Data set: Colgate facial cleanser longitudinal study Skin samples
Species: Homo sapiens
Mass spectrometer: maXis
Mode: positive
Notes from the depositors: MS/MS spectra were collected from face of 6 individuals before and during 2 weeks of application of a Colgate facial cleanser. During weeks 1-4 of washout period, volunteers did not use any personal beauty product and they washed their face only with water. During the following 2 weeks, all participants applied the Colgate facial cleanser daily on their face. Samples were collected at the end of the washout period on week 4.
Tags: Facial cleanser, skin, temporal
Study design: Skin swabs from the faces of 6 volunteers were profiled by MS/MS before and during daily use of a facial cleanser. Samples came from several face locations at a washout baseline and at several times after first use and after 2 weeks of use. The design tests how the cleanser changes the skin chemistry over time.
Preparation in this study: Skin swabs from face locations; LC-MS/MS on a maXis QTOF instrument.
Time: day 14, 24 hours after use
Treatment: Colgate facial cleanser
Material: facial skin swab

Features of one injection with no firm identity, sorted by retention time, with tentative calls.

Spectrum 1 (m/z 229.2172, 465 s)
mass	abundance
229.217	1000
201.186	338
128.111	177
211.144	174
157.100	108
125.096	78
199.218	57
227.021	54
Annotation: Composition C14H29O2+; not identified further. A better scan would help confirm this.

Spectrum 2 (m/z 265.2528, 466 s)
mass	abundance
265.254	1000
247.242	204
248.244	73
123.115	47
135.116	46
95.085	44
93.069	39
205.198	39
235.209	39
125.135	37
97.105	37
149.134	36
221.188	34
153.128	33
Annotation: Probably FA 18:1, C18H34O2, as [M+H-H2O]+.

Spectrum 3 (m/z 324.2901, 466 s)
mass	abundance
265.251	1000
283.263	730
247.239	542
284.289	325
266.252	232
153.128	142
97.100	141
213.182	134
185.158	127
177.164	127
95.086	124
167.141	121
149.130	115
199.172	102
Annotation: Composition C20H38NO2+; not identified further. A better scan would help confirm this.
Fragment ions: 95.086 C7H11+; 97.100 C7H13+; 153.128 C10H17O+; 177.164 C13H21+; 265.251 C18H33O+ (C2H5NO lost); 283.263 C18H35O2+ (C2H3N lost)

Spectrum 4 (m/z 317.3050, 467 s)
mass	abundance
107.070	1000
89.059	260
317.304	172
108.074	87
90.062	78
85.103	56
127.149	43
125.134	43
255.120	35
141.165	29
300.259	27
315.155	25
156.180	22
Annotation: Best ion formula, uncertain: C19H41O3+. A better scan would help confirm this.
Structure candidates for C19H40O3 [M+H]+, most likely first: 2-methoxy-3-pentadecoxypropan-1-ol, CCCCCCCCCCCCCCCOCC(CO)OC 12%; 2-(2-pentadecoxyethoxy)ethanol, CCCCCCCCCCCCCCCOCCOCCO 6%; 3-(7-butylundecoxy)-2-methoxypropan-1-ol, CCCCC(CCCC)CCCCCCOCC(CO)OC 4%; something else 78%
Fragment ions: 107.070 C4H11O3+; 127.149 C9H19+; 317.304 precursor

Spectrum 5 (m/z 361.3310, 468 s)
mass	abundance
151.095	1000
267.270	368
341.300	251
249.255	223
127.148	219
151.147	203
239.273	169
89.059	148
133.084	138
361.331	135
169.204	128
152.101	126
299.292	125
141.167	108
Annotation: Likely formula C21H44O4 ([M+H]+, ion C21H45O4+). Class: Organooxygen compounds.
Structure candidates for C21H44O4 [M+H]+, most likely first: 2-[2-(2-pentadecoxyethoxy)ethoxy]ethanol, CCCCCCCCCCCCCCCOCCOCCOCCO 44%; 2-[2-[2-(2-methyltetradecan-3-yloxy)ethoxy]ethoxy]ethanol, CCCCCCCCCCCC(OCCOCCOCCO)C(C)C 5%; 1-[2-[2-(2-heptoxyethoxy)ethoxy]ethoxy]octane, CCCCCCCCOCCOCCOCCOCCCCCCC 4%; something else 47%
Fragment ions: 127.148 C9H19+; 151.095 C6H15O4+; 151.147 C11H19+; 239.273 C17H35+; 267.270 C18H35O+ (C3H10O3 lost); 299.292 C19H39O2+ (C2H6O2 lost); 361.331 precursor

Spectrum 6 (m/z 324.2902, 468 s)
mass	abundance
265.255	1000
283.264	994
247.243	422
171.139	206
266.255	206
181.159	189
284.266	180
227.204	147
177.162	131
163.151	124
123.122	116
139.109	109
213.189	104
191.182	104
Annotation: Composition C20H38NO2+; not identified further. A better scan would help confirm this. Much of the strong signal is not assigned to this ion.

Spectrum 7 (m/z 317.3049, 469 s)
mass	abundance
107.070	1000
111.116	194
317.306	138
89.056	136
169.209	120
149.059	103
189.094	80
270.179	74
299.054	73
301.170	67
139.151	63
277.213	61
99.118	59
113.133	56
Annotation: Best ion formula, uncertain: C19H41O3+.
Structure candidates for C19H40O3 [M+H]+, most likely first: 2-methoxy-3-pentadecoxypropan-1-ol, CCCCCCCCCCCCCCCOCC(CO)OC 7%; 2-(2-pentadecoxyethoxy)ethanol, CCCCCCCCCCCCCCCOCCOCCO 3%; something else 90%
Fragment ions: 99.118 C7H15+; 107.070 C4H11O3+; 111.116 C8H15+; 113.133 C8H17+; 317.306 precursor

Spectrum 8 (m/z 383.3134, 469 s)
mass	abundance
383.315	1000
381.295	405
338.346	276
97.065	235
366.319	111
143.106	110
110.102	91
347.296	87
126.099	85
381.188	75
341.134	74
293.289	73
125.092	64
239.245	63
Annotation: Best ion formula, uncertain: C23H43O4+. A better scan would help confirm this.

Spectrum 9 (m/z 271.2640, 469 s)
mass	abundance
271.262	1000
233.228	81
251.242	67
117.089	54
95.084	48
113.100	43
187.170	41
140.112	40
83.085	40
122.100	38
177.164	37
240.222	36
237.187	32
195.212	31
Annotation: Composition C17H35O2+; not identified further. A better scan would help confirm this.

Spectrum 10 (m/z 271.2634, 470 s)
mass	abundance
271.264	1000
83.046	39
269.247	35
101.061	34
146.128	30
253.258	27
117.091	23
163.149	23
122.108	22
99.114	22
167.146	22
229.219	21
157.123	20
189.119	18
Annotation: Best ion formula, uncertain: C17H35O2+.

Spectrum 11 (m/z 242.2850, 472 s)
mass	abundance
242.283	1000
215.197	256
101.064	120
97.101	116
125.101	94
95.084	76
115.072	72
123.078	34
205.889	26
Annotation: Composition C16H36N+; not identified further. A better scan would help confirm this.

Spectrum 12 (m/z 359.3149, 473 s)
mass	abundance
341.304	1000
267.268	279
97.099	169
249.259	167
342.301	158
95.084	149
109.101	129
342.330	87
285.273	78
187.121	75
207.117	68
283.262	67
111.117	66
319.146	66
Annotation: Likely formula C21H42O4 ([M+H]+, ion C21H43O4+). A better scan would help confirm this.
Fragment ions: 109.101 C8H13+; 111.117 C8H15+; 249.259 C18H33+; 267.268 C18H35O+ (C3H8O3 lost); 283.262 C18H35O2+ (C3H8O2 lost); 341.304 C21H41O3+ (H2O lost)

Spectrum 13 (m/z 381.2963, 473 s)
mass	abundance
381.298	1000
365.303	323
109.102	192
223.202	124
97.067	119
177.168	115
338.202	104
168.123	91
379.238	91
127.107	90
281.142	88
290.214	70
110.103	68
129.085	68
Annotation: Composition C21H42NaO4+; not identified further. Another ion of the same compound would help confirm this.

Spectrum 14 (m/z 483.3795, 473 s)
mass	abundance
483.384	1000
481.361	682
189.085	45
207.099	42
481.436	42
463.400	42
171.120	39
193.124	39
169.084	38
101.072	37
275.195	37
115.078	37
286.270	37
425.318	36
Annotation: Best ion formula, uncertain: C30H52NaO3+. A better scan would help confirm this.

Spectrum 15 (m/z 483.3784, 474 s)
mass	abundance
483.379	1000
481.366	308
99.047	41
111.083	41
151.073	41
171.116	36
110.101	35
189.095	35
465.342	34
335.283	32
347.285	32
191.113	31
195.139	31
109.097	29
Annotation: Best ion formula, uncertain: C30H52NaO3+. A better scan would help confirm this.

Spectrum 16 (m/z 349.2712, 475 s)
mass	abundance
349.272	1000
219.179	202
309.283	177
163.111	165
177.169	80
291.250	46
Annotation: Best ion formula, uncertain: C22H37O3+. A better scan would help confirm this.

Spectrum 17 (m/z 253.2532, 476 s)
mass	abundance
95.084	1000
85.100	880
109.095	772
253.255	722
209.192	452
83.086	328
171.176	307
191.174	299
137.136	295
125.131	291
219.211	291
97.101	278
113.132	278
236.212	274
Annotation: Low-mass fragments fit 125.131 C9H17+, 113.132 C8H17+, 97.101 C7H13+, 85.100 C6H13+, 83.086 C6H11+.

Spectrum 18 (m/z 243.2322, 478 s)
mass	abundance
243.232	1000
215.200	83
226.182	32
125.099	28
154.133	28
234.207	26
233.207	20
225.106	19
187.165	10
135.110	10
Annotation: Best ion formula, uncertain: C15H31O2+.

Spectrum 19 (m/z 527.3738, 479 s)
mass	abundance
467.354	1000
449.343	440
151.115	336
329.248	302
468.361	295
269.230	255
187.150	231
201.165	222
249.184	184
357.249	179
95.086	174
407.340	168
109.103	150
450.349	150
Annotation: Best ion formula, uncertain: C33H51O5+.
Fragment ions: 95.086 C7H11+; 201.165 C15H21+; 249.184 C16H25O2+; 329.248 C22H33O2+; 449.343 C31H45O2+ (C2H6O3 lost); 467.354 C31H47O3+ (C2H4O2 lost)

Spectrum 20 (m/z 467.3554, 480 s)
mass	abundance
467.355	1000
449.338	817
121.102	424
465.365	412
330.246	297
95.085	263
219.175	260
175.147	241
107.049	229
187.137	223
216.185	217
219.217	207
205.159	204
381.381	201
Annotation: Best ion formula, uncertain: C31H47O3+. A better scan would help confirm this. Much of the strong signal is not assigned to this ion.

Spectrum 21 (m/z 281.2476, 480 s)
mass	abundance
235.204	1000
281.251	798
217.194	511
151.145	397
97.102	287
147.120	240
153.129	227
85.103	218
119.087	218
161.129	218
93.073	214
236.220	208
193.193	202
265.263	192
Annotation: Low-mass fragments fit 97.102 C7H13+.

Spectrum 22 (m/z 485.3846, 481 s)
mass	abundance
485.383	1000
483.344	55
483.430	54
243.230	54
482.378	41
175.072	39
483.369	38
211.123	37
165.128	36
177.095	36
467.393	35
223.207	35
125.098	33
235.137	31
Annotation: Best ion formula, uncertain: C26H54NaO6+. Another ion of the same compound would help confirm this.

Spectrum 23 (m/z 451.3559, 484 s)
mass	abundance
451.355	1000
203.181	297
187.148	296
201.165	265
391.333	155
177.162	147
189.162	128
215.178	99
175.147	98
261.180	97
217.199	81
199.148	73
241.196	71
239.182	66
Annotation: Composition C31H47O2+; not identified further. Class: Prenol lipids.
Structure candidates for C31H48O3 [M+H-H2O]+, most likely first: methyl betulonate, C=C(C)C1CCC2(C(=O)OC)CCC3(C)C(CCC4C5(C)CCC(=O)C(C)(C)C5CCC43C)C12 14%; COC(=O)C12CCC(C)(C)CC1C1=CCC3C4(C)CC=CC(C)(C)C4CCC3(C)C1(C)CC2O 3%; something else 83%
Fragment ions: 175.147 C13H19+; 177.162 C13H21+; 187.148 C14H19+; 199.148 C15H19+; 201.165 C15H21+; 215.178 C16H23+; 241.196 C18H25+; 391.333 C29H43+ (C2H4O2 lost); 451.355 precursor

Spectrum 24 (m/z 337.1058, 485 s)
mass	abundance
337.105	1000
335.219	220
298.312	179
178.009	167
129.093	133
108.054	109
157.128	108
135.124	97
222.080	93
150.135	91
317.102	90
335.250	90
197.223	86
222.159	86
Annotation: Best ion formula, uncertain: C18H18NaO5+. A better scan would help confirm this.

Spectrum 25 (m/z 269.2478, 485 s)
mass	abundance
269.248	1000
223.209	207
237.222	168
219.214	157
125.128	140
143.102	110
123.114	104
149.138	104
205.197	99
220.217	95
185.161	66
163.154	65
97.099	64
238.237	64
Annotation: Best ion formula, uncertain: C17H33O2+.

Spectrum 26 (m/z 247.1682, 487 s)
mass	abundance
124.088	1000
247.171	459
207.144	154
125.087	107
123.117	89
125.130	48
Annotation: Best ion formula, uncertain: C16H23O2+.
Fragment ions: 123.117 C9H15+; 247.171 precursor

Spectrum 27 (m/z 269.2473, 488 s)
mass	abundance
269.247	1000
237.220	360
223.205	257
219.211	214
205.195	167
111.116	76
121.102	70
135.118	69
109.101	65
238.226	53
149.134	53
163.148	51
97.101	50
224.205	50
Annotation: Tentatively the lipid FA 16:1 methyl ester (C17H32O2, [M+H]+).
Fragment ions: 97.101 C7H13+; 109.101 C8H13+; 111.116 C8H15+; 121.102 C9H13+; 205.195 C15H25+ (C2H8O2 lost); 219.211 C16H27+ (CH6O2 lost); 223.205 C15H27O+ (C2H6O lost); 237.220 C16H29O+ (CH4O lost); 269.247 precursor

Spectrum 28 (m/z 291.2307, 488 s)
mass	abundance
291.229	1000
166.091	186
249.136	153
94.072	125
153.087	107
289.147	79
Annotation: Best ion formula, uncertain: C17H32NaO2+. Another ion of the same compound would help confirm this.

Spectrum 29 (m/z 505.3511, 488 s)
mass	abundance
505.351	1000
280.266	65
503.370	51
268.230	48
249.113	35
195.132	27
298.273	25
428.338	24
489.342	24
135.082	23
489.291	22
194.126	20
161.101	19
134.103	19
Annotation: Best ion formula, uncertain: C30H49O6+. A better scan would help confirm this.
